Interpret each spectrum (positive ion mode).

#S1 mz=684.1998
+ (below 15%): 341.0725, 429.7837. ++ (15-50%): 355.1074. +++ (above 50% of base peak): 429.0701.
Likely siloxane background ion. This scan alone may not settle the call. Retention time: 1.9 min.

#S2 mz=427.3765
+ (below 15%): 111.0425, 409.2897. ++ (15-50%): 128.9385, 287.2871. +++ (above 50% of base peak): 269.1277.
Composition C26H51O4+; not identified further. This scan alone may not settle the call. Some main peaks are unassigned, so the spectrum may be mixed. Retention time: 1.9 min.

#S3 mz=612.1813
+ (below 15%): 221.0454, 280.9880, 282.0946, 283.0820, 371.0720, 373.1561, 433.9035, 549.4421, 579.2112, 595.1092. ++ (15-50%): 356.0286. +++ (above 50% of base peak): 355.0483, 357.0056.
Likely siloxane background ion. This scan alone may not settle the call. Retention time: 2.0 min.

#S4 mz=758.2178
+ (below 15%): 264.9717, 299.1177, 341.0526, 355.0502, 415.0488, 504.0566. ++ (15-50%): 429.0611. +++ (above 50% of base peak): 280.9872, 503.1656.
Likely siloxane background ion. This scan alone may not settle the call. Retention time: 2.1 min.

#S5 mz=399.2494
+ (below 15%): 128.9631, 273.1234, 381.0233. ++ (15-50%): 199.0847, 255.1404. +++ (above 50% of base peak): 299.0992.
Best ion formula, uncertain: C18H40O7P+. This scan alone may not settle the call. Some main peaks are unassigned, so the spectrum may be mixed. Retention time: 2.1 min.

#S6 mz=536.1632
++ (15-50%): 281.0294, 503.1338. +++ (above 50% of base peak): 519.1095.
Likely siloxane background ion. This scan alone may not settle the call. Retention time: 2.2 min.

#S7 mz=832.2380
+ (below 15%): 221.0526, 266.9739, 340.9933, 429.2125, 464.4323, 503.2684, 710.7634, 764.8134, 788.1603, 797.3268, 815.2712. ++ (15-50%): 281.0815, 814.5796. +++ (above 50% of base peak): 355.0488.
Likely siloxane background ion. This scan alone may not settle the call. Retention time: 2.4 min.

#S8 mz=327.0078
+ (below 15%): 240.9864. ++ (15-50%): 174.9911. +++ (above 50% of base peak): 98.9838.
Best ion formula, uncertain: C9H19Cl3O4P+. Retention time: 2.4 min.
Structure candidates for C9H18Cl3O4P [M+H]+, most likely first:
  Tris(2-chloropropyl) phosphate, CC(Cl)COP(=O)(OCC(C)Cl)OCC(C)Cl 0.22
  Tris(1-chloro-2-propyl)phosphate, CC(CCl)OP(=O)(OC(C)CCl)OC(C)CCl 0.17
  bis(1-chloropropan-2-yl) 2-chloropropyl phosphate, CC(Cl)COP(=O)(OC(C)CCl)OC(C)CCl 0.06
  1-chloropropan-2-yl bis(2-chloropropyl) phosphate, CC(Cl)COP(=O)(OCC(C)Cl)OC(C)CCl 0.04
  Tris(3-chloropropyl) phosphate, O=P(OCCCCl)(OCCCCl)OCCCCl 0.04
  something else 0.47

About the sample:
Organism: Mus musculus
Instrument: LTQ Orbitrap Velos Pro
Study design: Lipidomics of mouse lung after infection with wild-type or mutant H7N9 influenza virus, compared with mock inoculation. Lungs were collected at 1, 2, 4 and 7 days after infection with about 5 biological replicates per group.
Sample: method: lipidomics LC-MS/MS positive mode, LTQ Orbitrap Velos Pro; material: lung; time: 2 days
Project: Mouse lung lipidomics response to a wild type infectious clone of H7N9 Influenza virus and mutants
